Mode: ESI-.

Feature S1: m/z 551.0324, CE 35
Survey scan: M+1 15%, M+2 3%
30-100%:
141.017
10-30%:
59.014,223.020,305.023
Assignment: Probably not a sample metabolite as such: salt cluster ion, C14H21O14Na6-. Estimated probability 0.94. RT 7.6 min.

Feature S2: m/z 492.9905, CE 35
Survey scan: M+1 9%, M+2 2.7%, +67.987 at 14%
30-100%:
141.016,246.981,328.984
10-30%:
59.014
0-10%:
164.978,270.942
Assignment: Reads as inorganic or metal-containing ion. Estimated probability 0.80. RT 7.6 min.

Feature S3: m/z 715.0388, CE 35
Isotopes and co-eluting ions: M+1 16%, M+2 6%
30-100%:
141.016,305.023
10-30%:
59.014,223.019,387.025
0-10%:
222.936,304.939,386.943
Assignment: Probably not a sample metabolite as such: salt cluster ion, C18H27O18Na8-. Estimated probability 0.56. RT 7.6 min.

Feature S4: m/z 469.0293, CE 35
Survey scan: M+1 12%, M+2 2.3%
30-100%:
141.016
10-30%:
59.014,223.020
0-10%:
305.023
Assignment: Probably not a sample metabolite as such: salt cluster ion, C12H18O12Na5-. Estimated probability 0.92. RT 7.6 min.

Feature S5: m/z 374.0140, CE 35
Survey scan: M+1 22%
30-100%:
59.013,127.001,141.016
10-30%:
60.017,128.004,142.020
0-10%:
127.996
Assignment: Probably not a sample metabolite as such: magnesium adduct ion, MgC16H9NO7Na-. Estimated probability 0.53. RT 7.5 min.

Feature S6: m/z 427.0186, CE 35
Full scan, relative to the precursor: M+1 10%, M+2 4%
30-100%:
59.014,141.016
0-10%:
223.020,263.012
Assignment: Probably not a sample metabolite as such: salt cluster ion, C10H16O11Na5-. Estimated probability 0.88. RT 7.6 min.

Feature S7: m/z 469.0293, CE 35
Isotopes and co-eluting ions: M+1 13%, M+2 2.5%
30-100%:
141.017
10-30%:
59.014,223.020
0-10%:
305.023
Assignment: Probably not a sample metabolite as such: salt cluster ion, C12H18O12Na5-. Estimated probability 0.92. RT 7.5 min.

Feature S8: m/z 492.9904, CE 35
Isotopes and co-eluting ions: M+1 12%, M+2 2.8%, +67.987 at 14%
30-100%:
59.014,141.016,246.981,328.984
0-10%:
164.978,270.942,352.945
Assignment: Reads as inorganic or metal-containing ion. Estimated probability 0.80. RT 7.5 min.

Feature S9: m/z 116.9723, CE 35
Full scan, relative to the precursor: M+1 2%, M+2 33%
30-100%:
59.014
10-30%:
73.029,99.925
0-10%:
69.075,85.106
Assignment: Unassigned. RT 7.6 min.

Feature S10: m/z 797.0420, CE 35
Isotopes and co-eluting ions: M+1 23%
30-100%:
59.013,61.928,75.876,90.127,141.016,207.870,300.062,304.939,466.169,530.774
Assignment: Probably not a sample metabolite as such: salt cluster ion, C20H30O20Na9-. A better scan would help confirm this. Estimated probability 0.80. RT 7.6 min.

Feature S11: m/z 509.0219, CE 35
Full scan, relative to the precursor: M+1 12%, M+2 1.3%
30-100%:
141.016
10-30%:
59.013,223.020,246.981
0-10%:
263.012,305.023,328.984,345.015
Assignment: Probably not a sample metabolite as such: salt cluster ion, C12H19O13Na6-. Estimated probability 0.65. RT 7.6 min.

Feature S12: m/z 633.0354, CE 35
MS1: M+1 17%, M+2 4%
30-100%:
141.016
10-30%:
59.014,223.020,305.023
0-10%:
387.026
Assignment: Probably not a sample metabolite as such: salt cluster ion, C16H24O16Na7-. Estimated probability 0.73. RT 7.6 min.

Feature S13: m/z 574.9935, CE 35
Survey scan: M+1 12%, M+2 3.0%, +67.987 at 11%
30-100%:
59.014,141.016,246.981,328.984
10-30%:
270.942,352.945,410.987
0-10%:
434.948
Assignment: Reads as inorganic or metal-containing ion. Estimated probability 0.80. RT 7.6 min.

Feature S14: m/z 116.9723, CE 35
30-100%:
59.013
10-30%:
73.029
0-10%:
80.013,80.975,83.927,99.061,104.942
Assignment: Not annotated. RT 7.5 min.

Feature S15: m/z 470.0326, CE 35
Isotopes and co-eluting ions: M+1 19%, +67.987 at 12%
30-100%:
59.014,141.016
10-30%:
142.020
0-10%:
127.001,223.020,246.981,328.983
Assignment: Probably not a sample metabolite as such: magnesium adduct ion, MgC18H15O12Na-. Estimated probability 0.59. RT 7.6 min.

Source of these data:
Source: Vibrio cholerae
Mass spectrometer: Thermo Fusion Orbitrap
Material: bacterial cells
Method: hilic neg
Strain: N16961 background
Run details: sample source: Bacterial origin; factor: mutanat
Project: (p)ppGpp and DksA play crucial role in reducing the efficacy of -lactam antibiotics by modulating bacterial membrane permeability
